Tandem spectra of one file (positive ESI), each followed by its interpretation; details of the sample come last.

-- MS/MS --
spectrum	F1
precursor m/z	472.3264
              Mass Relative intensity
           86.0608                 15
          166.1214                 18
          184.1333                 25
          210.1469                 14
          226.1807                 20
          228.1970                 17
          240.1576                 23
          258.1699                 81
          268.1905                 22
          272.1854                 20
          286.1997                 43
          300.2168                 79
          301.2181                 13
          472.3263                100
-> Fragments with one fitting formula: 86.0608 C4H8NO+. Formula candidates: C25H46NO7+ (score 0.45, explains 81%). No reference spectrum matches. tR 6.2 min.

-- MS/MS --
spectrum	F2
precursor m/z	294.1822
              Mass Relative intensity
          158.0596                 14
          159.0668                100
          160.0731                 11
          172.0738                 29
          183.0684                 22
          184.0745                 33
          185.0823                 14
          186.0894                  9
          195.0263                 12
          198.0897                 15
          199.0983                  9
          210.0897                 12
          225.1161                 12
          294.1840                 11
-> Formula candidates: C20H24NO+ (score 0.42, explains 73%). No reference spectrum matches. tR 6.3 min.

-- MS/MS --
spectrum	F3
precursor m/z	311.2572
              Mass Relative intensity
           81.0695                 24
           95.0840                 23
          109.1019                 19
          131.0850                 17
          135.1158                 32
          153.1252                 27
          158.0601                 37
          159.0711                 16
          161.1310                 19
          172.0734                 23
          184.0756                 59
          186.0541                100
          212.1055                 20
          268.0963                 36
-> Fragments with one fitting formula: 109.1019 C8H13+, 81.0695 C6H9+. Formula: undetermined. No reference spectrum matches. tR 6.3 min.

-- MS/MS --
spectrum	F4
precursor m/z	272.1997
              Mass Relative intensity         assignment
          159.0671                 24
          160.0720                  3
          172.0746                 10        C11H10NO+
          173.0803                  2
          184.0746                  2
          185.0801                  3
          186.0886                  2
          187.0910                  1
          270.1854                  2
          272.1996                100 C18H26NO+ precursor
-> Likely 2-Nonylquinolin-4(1h)-One, CCCCCCCCCc1cc(=O)c2ccccc2[nH]1 or a close isomer (C18H25NO, [M+H]+). Class: Quinolines and derivatives. (p = 0.83). tR 6.3 min.
Possible structures for C18H25NO [M+H]+ (probability): 0.33 2-Nonylquinolin-4(1h)-One, CCCCCCCCCc1cc(=O)c2ccccc2[nH]1; 0.04 3-methyl-2-octyl-1H-quinolin-4-one, CCCCCCCCc1[nH]c2ccccc2c(=O)c1C; 0.63 none of these

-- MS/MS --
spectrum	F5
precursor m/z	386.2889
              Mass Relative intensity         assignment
           86.0602                 34          C4H8NO+
          104.0704                 35        C4H10NO2+
          122.0809                 38        C4H12NO3+
          128.1429                 21          C8H18N+
          140.1433                 21          C9H18N+
          142.1588                 19          C9H20N+
          168.1409                 17
          170.1169                 19        C9H16NO2+
          184.1308                 17       C10H18NO2+
          214.1774                 61       C12H24NO2+
          228.1953                 56       C13H26NO2+
          244.1532                 75       C12H22NO4+
          258.1690                 68       C13H24NO4+
          386.2912                100 C21H40NO5+ precursor
-> Best ion formula, uncertain: C21H40NO5+. (p = 0.70). tR 6.4 min.

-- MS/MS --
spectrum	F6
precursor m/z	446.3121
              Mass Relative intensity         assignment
          136.0612                100          C5H6N5+
          137.0642                  4
          279.2326                  6        C18H31O2+
          446.3125                 20 C24H40N5O3+ precursor
-> Best ion formula, uncertain: C24H40N5O3+. (p = 0.52). tR 6.4 min.
Possible structures for C24H39N5O3 [M+H]+ (probability): 0.11 COC(=O)CCCCCCCCCCCCCCCCC(=O)Nc1ncnc2nc[nH]c12 (in silico); 0.89 none of these

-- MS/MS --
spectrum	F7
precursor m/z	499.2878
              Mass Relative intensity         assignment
           89.0603                  3          C4H9O2+
          169.0464                  5       C6H10NaO4+
          183.0991                 31       C8H16NaO3+
          184.0733                  6
          187.0587                  4         C8H11O5+
          211.1299                 16      C10H20NaO3+
          296.2937                  3
          329.1573                 20
          330.1606                  6
          353.2293                 48      C18H34NaO5+
          354.2319                  8
          357.1884                 12
          358.1884                  3
          499.2877                100 C24H44NaO9+ precursor
-> Tentatively CCCCCCCC(CC(=O)O)OC(=O)CC(CCCCC)OC1OC(C)C(O)C(O)C1O or a related isomer (C24H44O9, [M+Na]+). Class: Fatty Acyls. (p = 0.52). tR 6.4 min.
Possible structures for C24H44O9 [M+Na]+ (probability): 0.14 CCCCCCCC(CC(=O)O)OC(=O)CC(CCCCC)OC1OC(C)C(O)C(O)C1O; 0.05 CCCCCCCC(CC(=O)OC(CCCCC)CC(=O)O)OC1OC(C)C(O)C(O)C1O (in silico); 0.81 none of these

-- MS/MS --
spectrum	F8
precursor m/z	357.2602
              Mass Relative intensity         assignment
           88.0775                  2
           97.0660                  2
          104.0705                  2
          106.0854                  3
          107.0854                  2           C8H11+
          111.1167                  2           C8H15+
          135.1165                 14          C10H15+
          153.1269                 19         C10H17O+
          171.1381                  3        C10H19O2+
          184.0712                  2
          186.2201                  2
          296.2961                  2
          324.3630                  4
          357.2603                100 C20H37O5+ precursor
-> Likely formula C20H36O5 ([M+H]+, ion C20H37O5+). A better scan would help confirm this. (p = 0.70). tR 6.6 min.

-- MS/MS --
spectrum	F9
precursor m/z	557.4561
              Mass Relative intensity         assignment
           93.0698                  7            C7H9+
           95.0855                  9           C7H11+
          109.1008                  8           C8H13+
          119.0848                  8           C9H11+
          121.1014                  8           C9H13+
          149.1326                  8          C11H17+
          260.1635                 37
          305.2469                  8        C20H33O2+
          319.2611                  9        C21H35O2+
          375.3256                 12        C25H43O2+
          389.3420                  8        C26H45O2+
          539.4462                 23 C36H59O3+ (H2O lost)
          540.4501                 10
          557.4563                100 C36H61O4+ precursor
-> Best ion formula, uncertain: C36H61O4+. A better scan would help confirm this. (p = 0.74). tR 6.7 min.

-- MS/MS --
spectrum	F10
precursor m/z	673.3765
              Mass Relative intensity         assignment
          129.0546                  1          C6H9O3+
          169.0450                  2       C6H10NaO4+
          211.1301                  5
          315.1046                 22
          316.1076                  2
          333.1151                  3
          357.1885                  3
          381.2607                 25
          382.2644                  5
          503.2479                 12
          504.2490                  3
          527.3185                 11
          528.3236                  3
          673.3771                100 C32H58NaO13+ precursor
-> Tentatively Rha-Rha-C10-C10, CCCCCCCC(CC(=O)O)OC(=O)CC(CCCCCCC)OC1OC(C)C(O)C(O)C1OC1OC(C)C(O)C(O)C1O or a related isomer (C32H58O13, [M+Na]+). Class: Fatty Acyls. (p = 0.67). tR 6.7 min.
Possible structures for C32H58O13 [M+Na]+ (probability): 0.67 Rha-Rha-C10-C10, CCCCCCCC(CC(=O)O)OC(=O)CC(CCCCCCC)OC1OC(C)C(O)C(O)C1OC1OC(C)C(O)C(O)C1O; 0.06 CCCCCCCC(CC(=O)O)OC(=O)CC(CCCCCCC)OC1OC(C)C(O)C(OC2OC(C)C(O)C(O)C2O)C1O; 0.05 CCCCCCCC(CC(=O)O)OC(=O)CC(CCCCCCC)OC1(OC2OC(C)C(O)C(O)C2O)COC(C)C(O)C1O; 0.04 CCCCCC(C)C(CC(=O)O)OC(=O)CC(OC1OC(C)C(O)C(O)C1OC1OC(C)C(O)C(O)C1O)C(C)CCCCC; 0.18 none of these

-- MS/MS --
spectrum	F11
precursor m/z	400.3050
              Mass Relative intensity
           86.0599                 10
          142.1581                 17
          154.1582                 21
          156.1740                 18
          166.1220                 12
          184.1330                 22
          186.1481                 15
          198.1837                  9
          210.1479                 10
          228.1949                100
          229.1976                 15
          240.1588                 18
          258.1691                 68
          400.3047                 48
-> Formula candidates: C22H42NO5+ (score 0.63, explains 91%). Under C22H42NO5+: main product ions: 258.1691 C13H24NO4+, 240.1588 C13H22NO3+, 228.1949 C13H26NO2+, 210.1479 C12H20NO2+, 198.1837 C12H24NO+, 186.1481 C10H20NO2+, 184.1330 C10H18NO2+, 166.1220 C10H16NO+, 156.1740 C10H22N+, 154.1582 C10H20N+, 142.1581 C9H20N+, 86.0599 C4H8NO+. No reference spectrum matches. tR 6.7 min.

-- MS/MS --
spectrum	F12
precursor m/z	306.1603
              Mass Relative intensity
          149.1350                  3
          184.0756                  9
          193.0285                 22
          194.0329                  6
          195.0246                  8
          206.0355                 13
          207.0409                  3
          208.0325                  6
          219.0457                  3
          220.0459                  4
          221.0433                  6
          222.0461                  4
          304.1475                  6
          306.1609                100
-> Formula candidates: C17H25NO2P+ (score 0.18, explains 39%). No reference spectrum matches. tR 6.8 min.

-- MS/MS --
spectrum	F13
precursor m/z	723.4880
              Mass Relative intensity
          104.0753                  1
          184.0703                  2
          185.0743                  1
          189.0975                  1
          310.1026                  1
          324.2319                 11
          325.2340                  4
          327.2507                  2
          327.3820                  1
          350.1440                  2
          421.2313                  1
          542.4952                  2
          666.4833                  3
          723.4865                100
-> Best ion formula, uncertain: C39H73NaO8P+. This ion alone may not settle the call. tR 6.9 min.

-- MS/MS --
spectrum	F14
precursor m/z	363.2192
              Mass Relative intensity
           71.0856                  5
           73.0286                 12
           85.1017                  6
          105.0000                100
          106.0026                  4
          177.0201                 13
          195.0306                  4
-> Fragments with one fitting formula: 85.1017 C6H13+, 73.0286 C3H5O2+. Formula candidates: C18H35O5S+ (score 0.48, explains 94%). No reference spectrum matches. tR 6.9 min.

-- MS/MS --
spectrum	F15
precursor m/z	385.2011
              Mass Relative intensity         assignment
           93.0702                  6            C7H9+
           95.0865                  5           C7H11+
          104.0737                  8
          122.0812                  5
          136.1198                  4
          144.9925                 49       C3H6NaO3S+
          155.1432                  5         C10H19O+
          161.1311                  5          C12H17+
          197.1515                  4
          263.1972                  7
          312.1693                  4
          313.1797                100
          314.1823                 15
          385.2003                 27 C18H34NaO5S+ precursor
-> Best ion formula, uncertain: C18H34NaO5S+. A better scan would help confirm this. (p = 0.61). tR 6.9 min.

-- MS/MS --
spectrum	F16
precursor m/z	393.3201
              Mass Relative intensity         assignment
           71.0866                 24           C5H11+
           85.1007                 23           C6H13+
           89.0599                100
           93.0691                  9            C7H9+
          133.0878                 44
          134.0892                 16
          136.0632                 18
          149.0239                 11
          177.1121                 10
          184.0749                 17
          185.0747                 10
          196.1355                 17
          239.1468                 17        C10H23O6+
          264.2659                 11
-> Likely formula C21H44O6 ([M+H]+, ion C21H45O6+). (p = 0.74). tR 7.0 min.
Possible structures for C21H44O6 [M+H]+ (probability): 0.39 2-[2-[2-[2-(2-undecoxyethoxy)ethoxy]ethoxy]ethoxy]ethanol, CCCCCCCCCCCOCCOCCOCCOCCOCCO; 0.07 CCCCCCCC(C)CCOCCOCCOCCOCCOCCO; 0.05 3-[2-[2-(2-dodecoxyethoxy)ethoxy]ethoxy]propane-1,2-diol, CCCCCCCCCCCCOCCOCCOCCOCC(O)CO; 0.04 CCCCCCCCC(C)COCCOCCOCCOCCOCCO; 0.03 CCCCCCCCCC(C)OCCOCCOCCOCCOCCO; 0.42 none of these

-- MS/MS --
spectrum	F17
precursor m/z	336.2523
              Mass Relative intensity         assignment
           86.0604                100          C4H8NO+
          139.0965                  3
          196.1319                 27       C11H18NO2+
          224.1276                 19       C12H18NO3+
          225.1283                  4
          308.2577                  8 C19H34NO2+ (CO lost)
-> Likely formula C20H33NO3 ([M+H]+, ion C20H34NO3+). (p = 0.75). tR 7.0 min.
Possible structures for C20H33NO3 [M+H]+ (probability): 0.15 CN(C=O)CCOCCOc1ccc(C(C)(C)CC(C)(C)C)cc1 (in silico); 0.85 none of these

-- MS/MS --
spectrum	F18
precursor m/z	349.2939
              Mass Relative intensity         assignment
           71.0864                 16           C5H11+
           85.1006                 18           C6H13+
           87.0628                  8
           89.0597                100
          100.0761                 68
          107.0690                 10         C4H11O3+
          123.1164                  7           C9H15+
          124.0846                  6
          133.0836                 35
          151.0947                 17         C6H15O4+
          155.0047                  8
          177.1101                 15
          193.0977                  6
          195.1209                 22         C8H19O5+
-> Best ion formula, uncertain: C19H41O5+. (p = 0.55). tR 7.1 min.
Possible structures for C19H40O5 [M+H]+ (probability): 0.15 2-[2-[2-(2-undecoxyethoxy)ethoxy]ethoxy]ethanol, CCCCCCCCCCCOCCOCCOCCOCCO; 0.85 none of these

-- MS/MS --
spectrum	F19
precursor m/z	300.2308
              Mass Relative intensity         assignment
          159.0672                 12
          160.0712                  2
          168.0787                  1
          172.0753                  8        C11H10NO+
          173.0800                  2
          184.0746                  2
          185.0809                  3
          186.0891                  2        C12H12NO+
          187.0905                  1
          298.2157                  3
          300.2308                100 C20H30NO+ precursor
-> Tentatively 2-Undecyl-4(1H)-quinolinone, CCCCCCCCCCCc1cc(=O)c2ccccc2[nH]1 or a related isomer (C20H29NO, [M+H]+). Class: Quinolines and derivatives. (p = 0.68). tR 7.1 min.
Possible structures for C20H29NO [M+H]+ (probability): 0.68 2-Undecyl-4(1H)-quinolinone, CCCCCCCCCCCc1cc(=O)c2ccccc2[nH]1; 0.32 none of these

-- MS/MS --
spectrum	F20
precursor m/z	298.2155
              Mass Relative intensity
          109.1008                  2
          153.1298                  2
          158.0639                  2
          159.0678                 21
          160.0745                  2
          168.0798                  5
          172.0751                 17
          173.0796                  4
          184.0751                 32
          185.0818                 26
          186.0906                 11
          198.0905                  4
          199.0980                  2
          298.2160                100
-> Formula candidates: C20H28NO+ (score 0.86, explains 79%). If right, neutral C20H27NO, [M+H]+. Under C20H28NO+: main product ions: 198.0905 C13H12NO+, 186.0906 C12H12NO+, 184.0751 C12H10NO+, 172.0751 C11H10NO+, 168.0798 C12H10N+, 160.0745 C10H10NO+, 109.1008 C8H13+. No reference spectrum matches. tR 7.2 min.

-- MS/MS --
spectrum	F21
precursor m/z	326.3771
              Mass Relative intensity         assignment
          184.2048                  2         C12H26N+
          186.2203                 20         C12H28N+
          187.2239                  2
          326.3768                100 C22H48N+ precursor
-> Likely Didecyl-dimethylammonium, CCCCCCCCCC[N+](C)(C)CCCCCCCCCC or a close isomer (C22H48N, [M]+). Class: Organonitrogen compounds. (p = 0.81). tR 7.2 min.
Possible structures for C22H48N [M]+ (probability): 0.81 Didecyl-dimethylammonium, CCCCCCCCCC[N+](C)(C)CCCCCCCCCC; 0.19 none of these

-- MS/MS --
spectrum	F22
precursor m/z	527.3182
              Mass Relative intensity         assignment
           89.0600                  2          C4H9O2+
          121.0643                  3           C8H9O+
          133.0847                  3         C6H13O3+
          169.0455                  7       C6H10NaO4+
          187.0562                  6       C6H12NaO5+
          211.1290                 28      C10H20NaO3+
          212.1321                  3
          247.2042                  3
          291.2297                  2
          357.1873                 27
          358.1910                  5
          381.2603                 31      C20H38NaO5+
          382.2637                  8
          527.3176                100 C26H48NaO9+ precursor
-> Likely Rha-C10-C10, CCCCCCCC(CC(=O)O)OC(=O)CC(CCCCCCC)OC1OC(C)C(O)C(O)C1O or a close isomer (C26H48O9, [M+Na]+). Class: Fatty Acyls. (p = 0.81). tR 7.2 min.
Possible structures for C26H48O9 [M+Na]+ (probability): 0.81 Rha-C10-C10, CCCCCCCC(CC(=O)O)OC(=O)CC(CCCCCCC)OC1OC(C)C(O)C(O)C1O; 0.19 none of these

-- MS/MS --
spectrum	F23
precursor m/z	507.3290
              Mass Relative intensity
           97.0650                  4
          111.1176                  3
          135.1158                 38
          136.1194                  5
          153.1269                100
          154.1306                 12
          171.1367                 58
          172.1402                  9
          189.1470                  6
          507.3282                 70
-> Formula candidates: C29H47O7+ (score 0.57, explains 84%). If right, neutral C29H46O7, [M+H]+. Under C29H47O7+: main product ions: 189.1470 C10H21O3+, 171.1367 C10H19O2+, 153.1269 C10H17O+, 135.1158 C10H15+, 97.0650 C6H9O+. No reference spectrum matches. tR 7.2 min.

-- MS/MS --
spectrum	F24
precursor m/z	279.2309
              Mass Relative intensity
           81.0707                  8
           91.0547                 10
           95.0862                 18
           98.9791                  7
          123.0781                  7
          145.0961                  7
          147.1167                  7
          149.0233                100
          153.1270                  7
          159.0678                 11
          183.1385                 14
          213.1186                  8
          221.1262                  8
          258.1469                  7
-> Best ion formula, uncertain: C18H31O2+. Much of the strong signal is not assigned to this ion. tR 7.3 min.

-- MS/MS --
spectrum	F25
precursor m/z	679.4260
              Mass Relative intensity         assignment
          111.0437                 19          C6H7O2+
          129.0542                 56          C6H9O3+
          147.0641                 67         C6H11O4+
          153.0544                 23          C8H9O3+
          153.1271                 79         C10H17O+
          163.1480                 30          C12H19+
          171.0644                 21         C8H11O4+
          171.1375                 78        C10H19O2+
          181.1579                 60         C12H21O+
          199.1687                 74        C12H23O2+
          239.0908                 55        C12H15O5+
          257.1018                 26        C12H17O6+
          275.1121                 41        C12H19O7+
          293.1219                100        C12H21O8+
-> Tentatively CCCCCCCCCC(CC(=O)OC(CCCCCCC)CC(=O)O)OC1OC(C)C(O)C(O)C1OC1OC(C)C(O)C(O)C1O or a related isomer (C34H62O13, [M+H]+). Class: Fatty Acyls. (p = 0.52). tR 7.4 min.
Possible structures for C34H62O13 [M+H]+ (probability): 0.18 CCCCCCCCCC(CC(=O)OC(CCCCCCC)CC(=O)O)OC1OC(C)C(O)C(O)C1OC1OC(C)C(O)C(O)C1O; 0.14 CCCCCCCCCC(CC(=O)O)OC(=O)CC(CCCCCCC)OC1OC(C)C(O)C(O)C1OC1OC(C)C(O)C(O)C1O; 0.68 none of these

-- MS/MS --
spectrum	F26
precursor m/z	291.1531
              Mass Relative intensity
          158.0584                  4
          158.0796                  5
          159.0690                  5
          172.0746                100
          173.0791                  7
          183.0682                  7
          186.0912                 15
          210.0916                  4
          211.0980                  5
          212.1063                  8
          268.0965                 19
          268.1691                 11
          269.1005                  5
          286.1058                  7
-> Reads as calcium adduct ion (CaC12H29NO2S+). (p = 0.52). tR 7.5 min.

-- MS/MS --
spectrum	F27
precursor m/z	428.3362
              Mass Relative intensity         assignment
          144.0800                 17
          154.1571                 11         C10H20N+
          198.1862                 11        C12H24NO+
          200.1659                 11
          212.1657                  9
          214.1794                 12       C12H24NO2+
          228.1947                100       C13H26NO2+
          229.1978                 10
          268.1916                  8       C15H26NO3+
          286.1997                 73       C15H28NO4+
          287.2048                 15
          354.3153                  8
          410.3048                 29
          428.3372                 57 C24H46NO5+ precursor
-> Best ion formula, uncertain: C24H46NO5+. This spectrum alone may not be enough to confirm it. (p = 0.59). tR 7.5 min.

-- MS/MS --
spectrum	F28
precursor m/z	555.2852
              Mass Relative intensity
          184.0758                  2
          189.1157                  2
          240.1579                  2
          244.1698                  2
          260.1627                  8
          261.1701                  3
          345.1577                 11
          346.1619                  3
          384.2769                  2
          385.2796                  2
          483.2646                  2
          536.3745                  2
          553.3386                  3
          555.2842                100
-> Formula: undetermined. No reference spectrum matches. tR 7.5 min.

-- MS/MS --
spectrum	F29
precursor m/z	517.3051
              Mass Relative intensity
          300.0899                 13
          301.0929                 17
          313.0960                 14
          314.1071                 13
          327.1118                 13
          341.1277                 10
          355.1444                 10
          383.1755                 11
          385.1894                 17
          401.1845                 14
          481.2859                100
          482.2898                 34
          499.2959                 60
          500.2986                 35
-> Losses from the precursor: H2O to 499.2959, 2 H2O to 481.2859. Formula: undetermined. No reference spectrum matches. tR 7.5 min.

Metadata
Organism: Pseudomonas aeruginosa
Mass spectrometer: impact
Medium: Soothill artificial sputum medium
Setting: static 24-well plate, 37 C
Time: 72 h
Strain: PAO1
Porcine gastric mucin % w/v: 0.5
Dataset: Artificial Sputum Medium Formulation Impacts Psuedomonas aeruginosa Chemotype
Keywords: artificial sputum medium, ASM, Biofilm
